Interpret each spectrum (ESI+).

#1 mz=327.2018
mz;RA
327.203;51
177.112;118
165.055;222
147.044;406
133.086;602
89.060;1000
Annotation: Likely heptaethylene glycol, OCCOCCOCCOCCOCCOCCOCCO (C14H30O8, [M+H]+). Likely class: Organooxygen compounds. Retention 107 s.
Assigned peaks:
327.203 = C14H31O8+ precursor
177.112 = C8H17O4+ from *CCOCCOCCOCCO
165.055 = C9H9O3+
147.044 = C9H7O2+
133.086 = C6H13O3+ from *CCOCCOCCO
89.060 = C4H9O2+ from *CCOCCO
Possible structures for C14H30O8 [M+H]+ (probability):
heptaethylene glycol, OCCOCCOCCOCCOCCOCCOCCO 0.89
other 0.11

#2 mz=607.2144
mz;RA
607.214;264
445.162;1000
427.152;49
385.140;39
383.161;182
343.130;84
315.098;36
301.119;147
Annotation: Ranked ion formulas (unconfirmed): C28H35N2O13+ (score 0.59, explains 100%). Assuming C28H35N2O13+: fragments: 445.162 C22H25N2O8+, 427.152 C27H23O5+, 383.161 C21H23N2O5+, 343.130 C18H19N2O5+, 301.119 C16H17N2O4+. Losses from the precursor: C6H10O5 to 445.162. Retention 108 s.

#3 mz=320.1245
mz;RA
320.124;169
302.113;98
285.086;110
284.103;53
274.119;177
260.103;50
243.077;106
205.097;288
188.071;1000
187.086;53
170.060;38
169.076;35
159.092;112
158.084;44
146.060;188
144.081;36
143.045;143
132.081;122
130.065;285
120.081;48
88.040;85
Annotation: Tentatively aspartyltryptophan, NC(CC(=O)O)C(=O)NC(Cc1c[nH]c2ccccc12)C(=O)O or a related isomer (C15H17N3O5, [M+H]+). Likely class: Carboxylic acids and derivatives. Retention 108 s.
Assigned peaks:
320.124 = C15H18N3O5+ precursor
302.113 = C15H16N3O4+ (loss of H2O)
285.086 = C15H13N2O4+ (loss of H2O + NH3)
284.103 = C15H14N3O3+ (loss of 2 H2O)
274.119 = C14H16N3O3+ (loss of CH2O2)
260.103 = C13H14N3O3+ (loss of C2H4O2)
243.077 = C13H11N2O3+ (loss of C2H7NO2)
205.097 = C11H13N2O2+
188.071 = C11H10NO2+
187.086 = C11H11N2O+
159.092 = C10H11N2+
146.060 = C9H8NO+
143.045 = C5H7N2O3+
132.081 = C9H10N+
130.065 = C9H8N+
120.081 = C8H10N+
88.040 = C3H6NO2+
Possible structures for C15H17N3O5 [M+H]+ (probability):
aspartyltryptophan, NC(CC(=O)O)C(=O)NC(Cc1c[nH]c2ccccc12)C(=O)O 0.56
NC(CC(=O)NC(Cc1c[nH]c2ccccc12)C(=O)O)C(=O)O 0.04
other 0.40

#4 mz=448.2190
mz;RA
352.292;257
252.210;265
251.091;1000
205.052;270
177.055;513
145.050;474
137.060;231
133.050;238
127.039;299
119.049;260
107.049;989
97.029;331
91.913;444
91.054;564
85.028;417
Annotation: Low-mass fragments fit 127.039 C6H7O3+, 107.049 C7H7O+, 97.029 C5H5O2+, 91.054 C7H7+, 85.028 C4H5O2+. Often a marker: 91.054 (benzyl or tropylium); isomers are possible. Retention 110 s.

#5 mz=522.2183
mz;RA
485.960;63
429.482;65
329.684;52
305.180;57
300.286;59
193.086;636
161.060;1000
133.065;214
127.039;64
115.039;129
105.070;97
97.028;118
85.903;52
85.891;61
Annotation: Tentatively COc1cc(C=CCO)cc(OC)c1OC1OC(CO)C(O)C(O)C1OC1OCC(O)(CO)C1O or a related isomer (C22H32O13, [M+NH4]+). Likely class: Organooxygen compounds. Retention 111 s.
Assigned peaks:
193.086 = C11H13O3+
161.060 = C10H9O2+
133.065 = C9H9O+
127.039 = C6H7O3+
115.039 = C5H7O3+
105.070 = C8H9+
97.028 = C5H5O2+
Possible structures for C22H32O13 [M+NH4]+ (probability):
Tinosinen, COc1cc(C=CCO)cc(OC)c1OC1OC(CO)C(O)C(OC2OCC(O)(CO)C2O)C1O 0.28
COc1cc(C=CCO)cc(OC)c1OC1OC(CO)C(O)C(O)C1OC1OCC(O)(CO)C1O 0.19
COc1cc(C=CCO)cc(OC2OC(CO)C(O)C(O)C2OC2OCC(O)(CO)C2O)c1OC 0.05
COc1cc(C=CCO)cc(OC)c1OC1OCC(O)(COC2OC(CO)C(O)C(O)C2O)C1O 0.05
COc1cc(C=CCO)cc(OC)c1OC1OC(COC2OCC(O)(CO)C2O)C(O)C(O)C1O 0.05
other 0.38

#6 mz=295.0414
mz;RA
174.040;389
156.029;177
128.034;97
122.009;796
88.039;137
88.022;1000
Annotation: Tentative composition C9H15N2O5S2+. Another ion of the same compound would help confirm this. Retention 112 s.
Assigned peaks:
156.029 = C6H6NO4+
128.034 = C5H6NO3+
88.039 = C3H6NO2+
88.022 = C3H6NS+

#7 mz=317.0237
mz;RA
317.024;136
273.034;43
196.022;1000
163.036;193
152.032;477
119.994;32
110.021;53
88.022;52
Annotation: Tentative composition C9H14N2NaO5S2+. Likely class: Carboxylic acids and derivatives. Retention 113 s.
Assigned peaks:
317.024 = C9H14N2NaO5S2+ precursor
273.034 = C8H14N2NaO3S2+ (loss of CO2)
152.032 = C5H7NNaO3+
110.021 = C3H5NNaO2+
88.022 = C3H6NS+

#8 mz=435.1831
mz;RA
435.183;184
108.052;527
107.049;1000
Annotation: C17H32NaO11+; most likely C17H32O11 as [M+Na]+. No structure assigned. Another ion of the same compound would help confirm this. Retention 113 s.
Assigned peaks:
435.183 = C17H32NaO11+ precursor
107.049 = C7H7O+

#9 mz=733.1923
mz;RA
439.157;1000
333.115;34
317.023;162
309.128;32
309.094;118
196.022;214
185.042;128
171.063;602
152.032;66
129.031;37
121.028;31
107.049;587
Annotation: Ranked ion formulas (unconfirmed): C27H38N2NaO20+ (score 0.12, explains 92%). Low-mass fragments fit 107.049 C7H7O+. Retention 115 s.

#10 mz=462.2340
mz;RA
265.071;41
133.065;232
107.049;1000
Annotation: Tentative composition C21H36NO10+. Retention 116 s.
Assigned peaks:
133.065 = C9H9O+
107.049 = C7H7O+

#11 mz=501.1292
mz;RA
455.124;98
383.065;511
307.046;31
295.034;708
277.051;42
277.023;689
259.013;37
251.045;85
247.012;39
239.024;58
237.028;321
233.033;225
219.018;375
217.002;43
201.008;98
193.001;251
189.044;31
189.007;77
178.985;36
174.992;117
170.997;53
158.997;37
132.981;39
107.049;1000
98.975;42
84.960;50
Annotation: Likely metal adduct ion. Retention 116 s.

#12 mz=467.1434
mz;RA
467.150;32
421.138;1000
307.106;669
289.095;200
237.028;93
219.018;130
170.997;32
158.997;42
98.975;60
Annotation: Likely metal adduct ion. Retention 119 s.

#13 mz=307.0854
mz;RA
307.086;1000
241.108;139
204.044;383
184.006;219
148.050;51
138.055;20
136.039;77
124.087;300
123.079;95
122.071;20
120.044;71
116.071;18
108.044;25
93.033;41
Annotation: Likely Cc1cc(C)nc(NS(=O)(=O)c2ccc(NC=O)cc2)n1 (C13H14N4O3S, [M+H]+). Likely class: Benzene and substituted derivatives. Retention 121 s.
Assigned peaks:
307.086 = C13H15N4O3S+ precursor
241.108 = C13H13N4O+ (loss of H2O2S)
204.044 = C6H10N3O3S+
184.006 = C7H6NO3S+ from *S(=O)(=O)c1ccc(NC=O)cc1
148.050 = C7H6N3O+
138.055 = C7H8NO2+
136.039 = C7H6NO2+
124.087 = C6H10N3+ from *Nc1nc(C)cc(C)n1
123.079 = C6H9N3+•
122.071 = C6H8N3+ from *Nc1nc(C)cc(C)n1
120.044 = C7H6NO+ from *c1ccc(NC=O)cc1
116.071 = C5H10NO2+
108.044 = C6H6NO+
93.033 = C6H5O+
Possible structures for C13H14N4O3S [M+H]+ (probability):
Cc1cc(C)nc(NS(=O)(=O)c2ccc(NC=O)cc2)n1 0.73
other 0.27

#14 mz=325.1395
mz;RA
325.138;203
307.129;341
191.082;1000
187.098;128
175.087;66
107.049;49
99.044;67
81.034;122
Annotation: Likely Quinoxalinedione + 2Methyl +, Cc1cc2[nH]c(=O)c(=O)n(CC(O)C(O)C(O)CO)c2cc1C (C15H20N2O6, [M+H]+). Likely class: Diazanaphthalenes. A better scan would help confirm this. Retention 122 s.
Assigned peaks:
325.138 = C15H21N2O6+ precursor
307.129 = C15H19N2O5+ (loss of H2O)
191.082 = C10H11N2O2+ from *n1c(=O)c(=O)[nH]c2cc(C)c(C)cc21
175.087 = C10H11N2O+
107.049 = C7H7O+
99.044 = C5H7O2+
81.034 = C5H5O+
Possible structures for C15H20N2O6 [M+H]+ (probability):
Quinoxalinedione + 2Methyl +, Cc1cc2[nH]c(=O)c(=O)n(CC(O)C(O)C(O)CO)c2cc1C 0.73
other 0.27

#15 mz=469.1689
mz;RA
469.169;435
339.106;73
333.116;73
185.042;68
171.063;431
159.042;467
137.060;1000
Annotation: [M+Na]+ of C20H30O11; probably CCC(C)(O)C(O)C(=O)OCc1ccc(OC2OC(CO)C(O)C(O)C2O)c(OC)c1 or a near isomer. Likely class: Organooxygen compounds. Retention 123 s.
Assigned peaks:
469.169 = C20H30NaO11+ precursor
339.106 = C14H20NaO8+
333.116 = C12H22NaO9+
185.042 = C6H10NaO5+
171.063 = C6H12NaO4+
159.042 = C8H8NaO2+
137.060 = C8H9O2+
Possible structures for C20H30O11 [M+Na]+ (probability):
CCC(C)(O)C(O)C(=O)OCc1ccc(OC2OC(CO)C(O)C(O)C2O)c(OC)c1 0.23
other 0.77

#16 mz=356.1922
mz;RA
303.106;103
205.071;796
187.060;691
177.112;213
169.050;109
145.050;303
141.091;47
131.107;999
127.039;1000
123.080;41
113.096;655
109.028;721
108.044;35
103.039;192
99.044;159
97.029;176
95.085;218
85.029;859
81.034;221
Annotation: C14H30NO9+; most likely C14H26O9 as [M+NH4]+. No structure assigned. A better scan would help confirm this. Retention 124 s.
Assigned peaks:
187.060 = C8H11O5+
177.112 = C8H17O4+
169.050 = C8H9O4+
145.050 = C6H9O4+
141.091 = C8H13O2+
131.107 = C7H15O2+
127.039 = C6H7O3+
123.080 = C8H11O+
113.096 = C7H13O+
109.028 = C6H5O2+
103.039 = C4H7O3+
99.044 = C5H7O2+
97.029 = C5H5O2+
95.085 = C7H11+
85.029 = C4H5O2+
81.034 = C5H5O+

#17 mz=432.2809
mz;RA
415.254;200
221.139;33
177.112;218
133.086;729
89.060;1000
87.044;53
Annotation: Likely Nonaethylene glycol, OCCOCCOCCOCCOCCOCCOCCOCCOCCO (C18H38O10, [M+NH4]+). Likely class: Organooxygen compounds. Retention 125 s.
Assigned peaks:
415.254 = C18H39O10+ (loss of NH3)
177.112 = C8H17O4+ from *CCOCCOCCOCCO
133.086 = C6H13O3+ from *CCOCCOCCO
89.060 = C4H9O2+ from *CCOCCO
87.044 = C4H7O2+
Possible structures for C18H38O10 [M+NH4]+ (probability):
Nonaethylene glycol, OCCOCCOCCOCCOCCOCCOCCOCCOCCO 0.88
other 0.12

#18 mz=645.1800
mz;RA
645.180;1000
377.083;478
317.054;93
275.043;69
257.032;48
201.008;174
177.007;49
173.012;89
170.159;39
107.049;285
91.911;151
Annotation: Tentative composition C29H34NaO15+. Retention 127 s.
Assigned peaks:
645.180 = C29H34NaO15+ precursor
377.083 = C16H18NaO9+
107.049 = C7H7O+

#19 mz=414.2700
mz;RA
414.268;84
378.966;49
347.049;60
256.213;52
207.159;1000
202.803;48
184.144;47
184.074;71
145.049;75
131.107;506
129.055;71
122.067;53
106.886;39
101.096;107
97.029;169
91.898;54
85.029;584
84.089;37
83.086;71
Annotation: Tentative composition C18H40NO9+. Retention 128 s.
Assigned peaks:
414.268 = C18H40NO9+ precursor
207.159 = C10H23O4+
145.049 = C6H9O4+
131.107 = C7H15O2+
129.055 = C6H9O3+
101.096 = C6H13O+
97.029 = C5H5O2+
85.029 = C4H5O2+
83.086 = C6H11+

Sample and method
Organism or sample type: Cucumis melo
MS platform: Q Exactive
Sample metadata: time: 5 days; material: root, start section
Project: bacterized roots
Repository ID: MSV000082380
